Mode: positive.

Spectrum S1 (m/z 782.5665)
[124.9999, 7] <C2H6O4P+>|[146.9824, 12]|[184.0748, 100]|[185.0759, 6]|[589.3306, 8]|[599.5030, 12] <C39H67O4+>|[723.4921, 6] <C41H72O8P+ loss of C3H9N>|[724.4980, 10]|[726.5139, 9]|[782.5674, 16] <C44H81NO8P+ (precursor)>
Best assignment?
Ion C44H81NO8P+, likely [M+H]+ of C44H80NO8P; structure open. Likely class: Glycerophospholipids. (p = 0.80). Retention time: 9.5 min.

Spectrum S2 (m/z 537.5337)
[254.2836, 9] <C17H36N+>|[264.2711, 12]|[281.2976, 15] <C18H37N2+>|[282.2791, 100] <C18H36NO+>|[282.3197, 11]|[283.2820, 24]|[284.2945, 7] <C18H38NO+>|[299.3080, 17] <C18H39N2O+>|[430.2808, 5]|[492.5540, 6]
What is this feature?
Ion formula probably C34H69N2O2+. (p = 0.57). Retention time: 10.9 min.
Ranked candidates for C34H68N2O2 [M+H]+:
- N-[2-(hexadecanoylamino)ethyl]hexadecanamide, CCCCCCCCCCCCCCCC(=O)NCCNC(=O)CCCCCCCCCCCCCCC (0.38)
- not listed (0.62)

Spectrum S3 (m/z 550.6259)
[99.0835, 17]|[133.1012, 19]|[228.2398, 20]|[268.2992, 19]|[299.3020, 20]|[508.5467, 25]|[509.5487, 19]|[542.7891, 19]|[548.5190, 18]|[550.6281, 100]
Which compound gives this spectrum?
Ion formula probably C38H80N+. This scan alone may not settle the call. Much of the strong signal is not assigned to this ion. Retention time: 10.4 min.

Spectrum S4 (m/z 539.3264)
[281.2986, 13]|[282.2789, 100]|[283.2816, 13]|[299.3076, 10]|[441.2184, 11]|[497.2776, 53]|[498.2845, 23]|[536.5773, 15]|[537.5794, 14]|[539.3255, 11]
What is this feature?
Ion formula probably C31H49NaO4P+. This ion alone may not settle the call. Much of the strong signal is not assigned to this ion. Retention time: 10.4 min.

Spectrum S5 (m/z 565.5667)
[109.1053, 10]|[281.2944, 9] <C18H37N2+>|[282.2786, 100] <C18H36NO+>|[284.2896, 13]|[299.3051, 14] <C18H39N2O+>|[309.3272, 20] <C20H41N2+>|[310.3105, 77] <C20H40NO+>|[311.3151, 33]|[327.3369, 30] <C20H43N2O+>|[328.3400, 10]
What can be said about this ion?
Ion formula probably C36H73N2O2+. (p = 0.71). Retention time: 10.2 min.
Ranked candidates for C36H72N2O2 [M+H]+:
- N-[2-(hexadecanoylamino)ethyl]octadecanamide, CCCCCCCCCCCCCCCCCC(=O)NCCNC(=O)CCCCCCCCCCCCCCC (0.19)
- N-[4-(hexadecanoylamino)butyl]hexadecanamide, CCCCCCCCCCCCCCCC(=O)NCCCCNC(=O)CCCCCCCCCCCCCCC (0.14)
- not listed (0.67)

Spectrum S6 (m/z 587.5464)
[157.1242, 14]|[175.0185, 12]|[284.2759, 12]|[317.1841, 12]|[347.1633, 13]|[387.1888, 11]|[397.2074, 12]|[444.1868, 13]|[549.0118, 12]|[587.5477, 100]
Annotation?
Ion formula probably C36H72N2NaO2+. This ion alone may not settle the call. Retention time: 10.2 min.

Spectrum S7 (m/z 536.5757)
[166.9846, 10]|[233.1744, 10]|[281.2969, 11]|[282.2788, 100] <C18H36NO+>|[283.2780, 26]|[284.2885, 18]|[299.3068, 38]|[492.5479, 24] <C34H70N+ loss of C2H4O>|[534.5585, 13]|[536.5790, 83] <C36H74NO+ (precursor)>
Identity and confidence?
Ion formula probably C36H74NO+. (p = 0.59). Retention time: 10.3 min.

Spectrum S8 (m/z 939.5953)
[147.0528, 14]|[426.9959, 16]|[567.3609, 15] <C33H52NaO6+>|[582.2332, 14]|[603.6135, 13]|[693.3450, 19]|[768.5592, 30]|[806.5074, 14]|[937.5901, 15]|[939.5952, 100]
Identity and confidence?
[M+Na]+ of C56H84O10; best candidate, uncertain: CC(C)(C)c1cc(CCC(=O)OCC(CO)(COC(=O)CCc2cc(C(C)(C)C)c(O)c(C(C)(C)C)c2)COC(=O)CCc2cc(C(C)(C)C)c(O)c(C(C)(C)C)c2)cc(C(C)(C)C)c1O. This ion alone may not settle the call. (p = 0.68). Retention time: 10.1 min.

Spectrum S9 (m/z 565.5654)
[53.0274, 12]|[180.1761, 11] <C12H22N+>|[281.2917, 20]|[282.2811, 78] <C18H36NO+>|[283.2776, 18]|[299.3046, 34] <C18H39N2O+>|[309.3227, 15]|[310.3107, 100] <C20H40NO+>|[311.3144, 16]|[327.3405, 19]
Best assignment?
Ion formula probably C36H73N2O2+. (p = 0.57). Retention time: 10.9 min.
Ranked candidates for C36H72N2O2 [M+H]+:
- N-[2-(hexadecanoylamino)ethyl]octadecanamide, CCCCCCCCCCCCCCCCCC(=O)NCCNC(=O)CCCCCCCCCCCCCCC (0.32)
- N-[4-(hexadecanoylamino)butyl]hexadecanamide, CCCCCCCCCCCCCCCC(=O)NCCCCNC(=O)CCCCCCCCCCCCCCC (0.06)
- not listed (0.62)

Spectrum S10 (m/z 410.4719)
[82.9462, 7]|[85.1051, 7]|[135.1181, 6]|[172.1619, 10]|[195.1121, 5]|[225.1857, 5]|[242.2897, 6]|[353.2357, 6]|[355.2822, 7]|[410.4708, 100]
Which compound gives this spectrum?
Ion formula probably C28H60N+. This scan alone may not settle the call. Retention time: 11.7 min.

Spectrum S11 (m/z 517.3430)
[251.0476, 38]|[252.0479, 14]|[303.2336, 12]|[307.1102, 57] <C16H20O4P+>|[308.1112, 28]|[309.1081, 15]|[363.1720, 100] <C20H28O4P+>|[364.1725, 56]|[419.2344, 27] <C24H36O4P+ loss of C7H14>|[515.3517, 43]
What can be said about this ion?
Ion C31H50O4P+, likely [M+H]+ of C31H49O4P; structure open. Likely class: Organic phosphoric acids and derivatives. This scan alone may not settle the call. (p = 0.88). Retention time: 10.4 min.
Ranked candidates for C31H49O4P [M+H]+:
- CC(C)OP(=O)(Oc1ccc(C(C)(C)C)cc1C(C)(C)C)Oc1ccc(C(C)(C)C)cc1C(C)(C)C (in silico) (0.13)
- CCCOP(=O)(Oc1ccc(C(C)(C)C)cc1C(C)(C)C)Oc1ccc(C(C)(C)C)cc1C(C)(C)C (in silico) (0.06)
- not listed (0.81)

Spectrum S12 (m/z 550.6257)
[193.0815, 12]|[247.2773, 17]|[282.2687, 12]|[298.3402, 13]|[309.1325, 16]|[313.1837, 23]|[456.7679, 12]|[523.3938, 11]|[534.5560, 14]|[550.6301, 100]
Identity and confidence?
Ion formula probably C38H80N+. This scan alone may not settle the call. Much of the strong signal is not assigned to this ion. Retention time: 10.9 min.

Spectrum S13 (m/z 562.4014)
[281.2936, 12]|[282.2800, 69] <C18H36NO+>|[283.2770, 11]|[299.3052, 17]|[309.3265, 20]|[310.3106, 100] <C20H40NO+>|[327.3389, 17]|[363.1716, 16] <C20H28O4P+>|[419.2340, 11] <C24H36O4P+>|[559.3745, 10]
What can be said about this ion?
Ion formula probably C33H57NO4P+. (p = 0.52). Retention time: 10.4 min.
Ranked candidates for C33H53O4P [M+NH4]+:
- bis(2,4-ditert-butylphenyl) pentyl phosphate, CCCCCOP(=O)(Oc1ccc(C(C)(C)C)cc1C(C)(C)C)Oc1ccc(C(C)(C)C)cc1C(C)(C)C (0.12)
- not listed (0.88)

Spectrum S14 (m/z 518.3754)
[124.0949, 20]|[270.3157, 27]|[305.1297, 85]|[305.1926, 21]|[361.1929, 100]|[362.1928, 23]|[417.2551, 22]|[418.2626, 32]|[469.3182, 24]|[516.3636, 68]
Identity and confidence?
No confident formula. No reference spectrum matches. Retention time: 9.8 min.

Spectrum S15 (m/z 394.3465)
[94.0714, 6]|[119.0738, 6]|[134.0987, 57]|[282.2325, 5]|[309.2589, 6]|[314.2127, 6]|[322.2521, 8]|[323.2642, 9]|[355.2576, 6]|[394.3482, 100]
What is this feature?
Ion C28H44N+, likely [M+H]+ of C28H43N; structure open. Retention time: 10.5 min.

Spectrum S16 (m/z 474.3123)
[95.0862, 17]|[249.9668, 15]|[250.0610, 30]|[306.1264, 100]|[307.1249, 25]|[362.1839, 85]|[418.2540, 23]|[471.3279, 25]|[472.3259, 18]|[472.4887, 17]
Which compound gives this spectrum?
By mass alone: 95.0862 C7H11+. No confident formula. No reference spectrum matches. Retention time: 9.1 min.

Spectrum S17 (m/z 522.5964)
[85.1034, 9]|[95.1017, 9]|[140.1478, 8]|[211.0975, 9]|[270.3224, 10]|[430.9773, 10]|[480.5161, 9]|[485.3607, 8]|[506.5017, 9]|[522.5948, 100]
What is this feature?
Ion formula probably C36H76N+. Retention time: 9.1 min.

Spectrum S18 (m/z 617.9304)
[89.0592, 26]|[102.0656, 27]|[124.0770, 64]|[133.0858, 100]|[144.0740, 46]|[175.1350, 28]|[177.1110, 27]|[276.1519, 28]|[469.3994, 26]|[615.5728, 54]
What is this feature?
By mass alone: 124.0770 C7H10NO+, 89.0592 C4H9O2+. No confident formula. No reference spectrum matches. Retention time: 9.5 min.

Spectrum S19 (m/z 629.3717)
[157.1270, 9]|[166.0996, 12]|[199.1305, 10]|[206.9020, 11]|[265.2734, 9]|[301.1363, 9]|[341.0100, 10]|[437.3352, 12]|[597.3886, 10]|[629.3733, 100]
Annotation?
Ion formula probably C38H55NaO4P+. This ion alone may not settle the call. Retention time: 11.5 min.

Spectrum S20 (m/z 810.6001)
[184.0734, 100] <C5H15NO4P+>|[265.2536, 15] <C18H33O+>|[282.2854, 13]|[626.5148, 15]|[627.5310, 34]|[749.5192, 13]|[751.5142, 16]|[752.5264, 16] <C42H75NO8P+ loss of C4H10>|[808.5594, 13]|[810.6038, 16] <C46H85NO8P+ (precursor)>
What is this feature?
Ion C46H85NO8P+, likely [M+H]+ of C46H84NO8P; structure open. Likely class: Glycerophospholipids. (p = 0.74). Retention time: 10.5 min.

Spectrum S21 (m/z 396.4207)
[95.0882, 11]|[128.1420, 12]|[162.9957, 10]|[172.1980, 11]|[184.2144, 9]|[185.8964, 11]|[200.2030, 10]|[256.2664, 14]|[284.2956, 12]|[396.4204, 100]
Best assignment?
Ion formula probably C26H54NO+. This scan alone may not settle the call. Retention time: 11.3 min.

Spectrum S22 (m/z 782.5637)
[146.9836, 55] <C4H4O4P+>|[164.9907, 18]|[184.0750, 100] <C12H10NO+>|[577.5280, 16] <C34H74O4P+>|[579.5275, 15]|[600.5000, 13] <C38H66NO4+>|[723.4921, 22] <C41H72O8P+ loss of C3H9N>|[725.4964, 19]|[780.8370, 12]|[782.5649, 32]
Identity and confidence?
Ion C44H81NO8P+, likely [M+H]+ of C44H80NO8P; structure open. This scan alone may not settle the call. (p = 0.79). Retention time: 10.1 min.

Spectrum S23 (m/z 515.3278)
[197.0371, 25]|[283.2598, 12]|[291.0802, 22] <C15H16O4P+>|[347.1391, 48] <C19H24O4P+>|[348.1436, 27]|[403.2026, 100] <C23H32O4P+>|[404.2065, 27]|[459.2691, 41] <C27H40O4P+ loss of C4H8>|[460.2675, 12]|[515.3297, 14] <C31H48O4P+ (precursor)>
Which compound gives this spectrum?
Ion C31H48O4P+, likely [M+H]+ of C31H47O4P; structure open. (p = 0.84). Retention time: 9.6 min.
Ranked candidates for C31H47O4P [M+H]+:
- CC(=O)CP(=O)(Oc1ccc(C(C)(C)C)cc1C(C)(C)C)Oc1ccc(C(C)(C)C)cc1C(C)(C)C (in silico) (0.06)
- CC(C)(C)c1cc2c(c(C(C)(C)C)c1)OP(=O)(O)Oc1c(cc(C(C)(C)C)cc1C(C)(C)C)CCC2 (0.06)
- not listed (0.88)

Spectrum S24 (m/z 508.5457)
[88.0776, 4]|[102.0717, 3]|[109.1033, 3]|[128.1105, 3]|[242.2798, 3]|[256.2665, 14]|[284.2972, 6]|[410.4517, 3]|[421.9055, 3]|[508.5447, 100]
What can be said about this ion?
Ion formula probably C34H70NO+. This scan alone may not settle the call. Retention time: 9.7 min.

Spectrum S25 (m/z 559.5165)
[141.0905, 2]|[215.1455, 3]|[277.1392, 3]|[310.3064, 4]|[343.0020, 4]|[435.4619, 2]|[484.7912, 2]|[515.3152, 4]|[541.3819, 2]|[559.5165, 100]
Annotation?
Ion formula probably C34H68N2NaO2+. This ion alone may not settle the call. Retention time: 10.5 min.

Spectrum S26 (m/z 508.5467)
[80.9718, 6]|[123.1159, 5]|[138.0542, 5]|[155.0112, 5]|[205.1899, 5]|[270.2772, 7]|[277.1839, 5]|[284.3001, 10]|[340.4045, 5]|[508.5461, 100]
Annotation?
Ion formula probably C34H70NO+. This scan alone may not settle the call. Retention time: 9.1 min.

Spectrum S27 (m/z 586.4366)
[215.1279, 8]|[282.1631, 9]|[397.0967, 8]|[414.7819, 10]|[418.2520, 72] <C24H37NO3P+>|[419.2510, 13]|[474.3131, 100] <C28H45NO3P+>|[475.3190, 35]|[530.3736, 69] <C32H53NO3P+ loss of C4H8>|[586.4322, 12] <C36H61NO3P+ (precursor)>
Which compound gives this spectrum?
Ion C36H61NO3P+, likely [M+H]+ of C36H60NO3P; structure open. Likely class: Benzene and substituted derivatives. (p = 0.78). Retention time: 11.7 min.
Ranked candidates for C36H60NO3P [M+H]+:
- CCCCN(CCCC)P(=O)(Oc1ccc(C(C)(C)C)cc1C(C)(C)C)Oc1ccc(C(C)(C)C)cc1C(C)(C)C (in silico) (0.11)
- CC(C)(C)c1cc(C(C)(C)C)c(OP(N)(=O)Oc2c(C(C)(C)C)cc(C(C)(C)C)cc2C(C)(C)C)c(C(C)(C)C)c1 (in silico) (0.03)
- not listed (0.86)

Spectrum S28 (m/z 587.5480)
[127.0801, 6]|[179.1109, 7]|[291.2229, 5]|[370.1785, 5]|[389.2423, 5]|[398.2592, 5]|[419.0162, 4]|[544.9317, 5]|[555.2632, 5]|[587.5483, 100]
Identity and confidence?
Ion formula probably C36H72N2NaO2+. This ion alone may not settle the call. Retention time: 10.8 min.

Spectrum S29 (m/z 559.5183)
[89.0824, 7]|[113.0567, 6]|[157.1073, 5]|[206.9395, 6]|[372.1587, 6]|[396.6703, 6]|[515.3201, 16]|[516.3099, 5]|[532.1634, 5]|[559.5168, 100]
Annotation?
Ion formula C34H68N2NaO2+; adduct and structure open. This ion alone may not settle the call. Retention time: 11.0 min.

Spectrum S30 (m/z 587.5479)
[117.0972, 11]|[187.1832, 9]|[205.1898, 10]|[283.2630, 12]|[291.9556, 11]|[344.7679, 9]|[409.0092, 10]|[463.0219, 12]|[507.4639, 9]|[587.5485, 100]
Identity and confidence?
Ion formula probably C36H72N2NaO2+. This ion alone may not settle the call. Retention time: 11.3 min.

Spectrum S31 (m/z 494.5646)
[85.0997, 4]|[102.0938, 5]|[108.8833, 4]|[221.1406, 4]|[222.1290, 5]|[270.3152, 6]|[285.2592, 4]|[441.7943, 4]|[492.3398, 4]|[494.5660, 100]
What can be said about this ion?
Ion formula probably C34H72N+. Retention time: 9.1 min.

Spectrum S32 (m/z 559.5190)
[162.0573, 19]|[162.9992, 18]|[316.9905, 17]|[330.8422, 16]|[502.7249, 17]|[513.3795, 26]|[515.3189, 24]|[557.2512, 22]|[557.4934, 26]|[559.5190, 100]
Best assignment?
Ion formula probably C34H68N2NaO2+. This ion alone may not settle the call. Retention time: 11.7 min.

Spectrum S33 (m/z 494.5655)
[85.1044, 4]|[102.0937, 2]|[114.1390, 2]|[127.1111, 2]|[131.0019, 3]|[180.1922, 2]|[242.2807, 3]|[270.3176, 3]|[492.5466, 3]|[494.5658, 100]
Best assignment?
Ion formula probably C34H72N+. Retention time: 9.6 min.

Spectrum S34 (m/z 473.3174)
[138.0705, 10]|[173.0366, 10] <C7H10O3P+>|[249.0683, 48]|[305.1295, 87] <C17H22O3P+>|[306.1327, 35]|[361.1938, 100] <C21H30O3P+>|[362.1901, 18]|[417.2600, 26]|[418.2598, 8]|[471.3312, 18]
What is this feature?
Ion C29H46O3P+, likely [M+H]+ of C29H45O3P; structure open. Likely class: Benzene and substituted derivatives. (p = 0.89). Retention time: 9.8 min.
Ranked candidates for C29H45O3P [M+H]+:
- CC(C)(C)c1ccc(OP(C)(=O)Oc2ccc(C(C)(C)C)cc2C(C)(C)C)c(C(C)(C)C)c1 (0.25)
- bis(2,4-ditert-butylphenyl) methyl phosphite, COP(Oc1ccc(C(C)(C)C)cc1C(C)(C)C)Oc1ccc(C(C)(C)C)cc1C(C)(C)C (0.14)
- Cc1cc(C(C)(C)C)c(OP(O)Oc2ccc(C(C)(C)C)cc2C(C)(C)C)c(C(C)(C)C)c1 (0.11)
- not listed (0.50)

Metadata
Instrument: maXis
Run type: blank
Title: CF Strains ASM Media
